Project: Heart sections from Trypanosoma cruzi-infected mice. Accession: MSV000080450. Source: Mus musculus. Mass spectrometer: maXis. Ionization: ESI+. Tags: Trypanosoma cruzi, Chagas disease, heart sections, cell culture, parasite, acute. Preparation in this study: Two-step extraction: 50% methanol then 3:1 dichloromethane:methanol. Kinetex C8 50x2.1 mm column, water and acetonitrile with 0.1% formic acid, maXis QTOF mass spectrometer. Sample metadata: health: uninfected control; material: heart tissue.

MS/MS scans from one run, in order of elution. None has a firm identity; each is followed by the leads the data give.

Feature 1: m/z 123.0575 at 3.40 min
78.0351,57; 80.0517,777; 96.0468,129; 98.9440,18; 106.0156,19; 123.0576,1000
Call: Neutral losses: HCN to 96.0468, HNCO to 80.0517.

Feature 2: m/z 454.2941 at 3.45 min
83.0876,145; 85.1016,108 = C6H13+; 98.9859,192 = H4O4P+; 184.0751,140; 216.0617,108 = C5H15NO6P+; 282.2812,389 = C18H36NO+; 311.2587,103 = C19H35O3+; 313.2769,1000 = C19H37O3+; 314.2832,274; 454.2940,225 = C21H45NO7P+ precursor
Call: Best ion formula, uncertain: C21H45NO7P+. Likely class: Glycerophospholipids. Estimated probability 0.89.

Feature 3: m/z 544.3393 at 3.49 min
79.0575,166; 86.0985,695; 98.9869,147; 104.1090,608; 125.0016,588 = C2H6O4P+; 146.9807,74 = C2H5NaO4P+; 184.0753,1000; 185.0777,60; 485.2648,274 = C23H43NaO7P+ (C3H9N lost); 544.3392,256 = C26H52NNaO7P+ precursor
Call: Best ion formula, uncertain: C26H52NNaO7P+. Likely class: Glycerophospholipids. Estimated probability 0.81.

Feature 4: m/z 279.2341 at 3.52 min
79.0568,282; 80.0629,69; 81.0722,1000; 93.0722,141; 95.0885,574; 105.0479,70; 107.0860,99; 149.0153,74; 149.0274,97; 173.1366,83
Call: The ion is C18H31O2+. This scan alone may not settle the call. Some main peaks are unassigned, so the spectrum may be mixed.

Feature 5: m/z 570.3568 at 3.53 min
86.0985,543; 87.1010,59; 91.0569,40; 98.9867,114; 104.1094,399; 125.0023,368; 184.0752,1000; 185.0785,100; 552.3505,60 = C30H51NO6P+ (H2O lost); 570.3547,170 = C30H53NO7P+ precursor
Call: The ion is C30H53NO7P+. Likely class: Glycerophospholipids. Estimated probability 1.00.

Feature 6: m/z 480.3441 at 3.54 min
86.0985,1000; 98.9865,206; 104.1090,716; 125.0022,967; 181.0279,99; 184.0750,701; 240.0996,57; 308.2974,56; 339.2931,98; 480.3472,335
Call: Likely formula C24H50NO6P ([M+H]+, ion C24H51NO6P+).

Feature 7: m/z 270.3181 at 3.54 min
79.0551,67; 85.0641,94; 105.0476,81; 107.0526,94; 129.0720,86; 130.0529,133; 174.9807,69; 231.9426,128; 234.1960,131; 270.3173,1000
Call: Best ion formula, uncertain: C18H40N+. This scan alone may not settle the call.

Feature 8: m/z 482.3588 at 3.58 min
86.0981,923 = C5H12N+; 98.9846,208 = H4O4P+; 104.1087,682 = C5H14NO+; 125.0019,1000; 181.0274,101; 184.0749,741; 339.2922,162 = C21H39O3+; 341.3056,216 = C21H41O3+; 480.3424,271; 482.3630,281 = C24H53NO6P+ precursor
Call: Probably LPC O-16:0, C24H52NO6P, as [M+H]+. Estimated probability 0.72.

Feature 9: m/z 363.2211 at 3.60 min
86.9892,255 = C3H3OS+; 93.0702,239 = C7H9+; 105.0013,1000 = C3H5O2S+; 105.0733,251 = C5H13S+; 117.0724,322 = C6H13S+; 154.0549,259; 173.1316,188 = C13H17+; 175.0830,192; 206.0960,188; 243.1117,180
Call: Likely formula C18H34O5S ([M+H]+, ion C18H35O5S+). Likely class: Carboxylic acids and derivatives. This scan alone may not settle the call. Estimated probability 0.79.

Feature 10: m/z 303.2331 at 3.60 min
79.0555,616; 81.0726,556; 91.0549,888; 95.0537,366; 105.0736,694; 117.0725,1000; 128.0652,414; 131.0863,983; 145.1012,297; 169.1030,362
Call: The ion is C20H31O2+. Some main peaks are unassigned, so the spectrum may be mixed.

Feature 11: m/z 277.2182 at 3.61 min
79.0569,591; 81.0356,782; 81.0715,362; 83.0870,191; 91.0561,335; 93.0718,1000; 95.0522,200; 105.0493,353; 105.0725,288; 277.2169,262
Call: Best ion formula, uncertain: C18H29O2+. This scan alone may not settle the call. Some main peaks are unassigned, so the spectrum may be mixed.

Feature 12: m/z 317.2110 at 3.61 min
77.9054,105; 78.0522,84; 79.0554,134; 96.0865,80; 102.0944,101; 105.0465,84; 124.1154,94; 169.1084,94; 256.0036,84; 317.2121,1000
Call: Best ion formula, uncertain: C20H29O3+.

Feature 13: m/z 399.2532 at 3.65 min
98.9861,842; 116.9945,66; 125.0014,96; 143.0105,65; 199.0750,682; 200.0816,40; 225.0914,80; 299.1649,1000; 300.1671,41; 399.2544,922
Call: [M+H]+ of C18H39O7P; best candidate, uncertain: Tri(butoxyethyl)phosphate, CCCCOCCOP(=O)(OCCOCCCC)OCCOCCCC.

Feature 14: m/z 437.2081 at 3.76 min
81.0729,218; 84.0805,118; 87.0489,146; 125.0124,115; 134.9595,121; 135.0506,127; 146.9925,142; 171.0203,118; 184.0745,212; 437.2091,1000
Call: Small ions: 84.0805 C5H10N+. Commonly read as 84.0805 (lysine or pipecolate immonium), though other structures fit.

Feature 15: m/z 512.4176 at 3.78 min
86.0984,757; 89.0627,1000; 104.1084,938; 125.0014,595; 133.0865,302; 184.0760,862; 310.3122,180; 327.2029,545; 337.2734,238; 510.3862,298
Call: Small ions: 104.1084 C5H14NO+. Commonly read as 104.1084 (choline), though other structures fit.
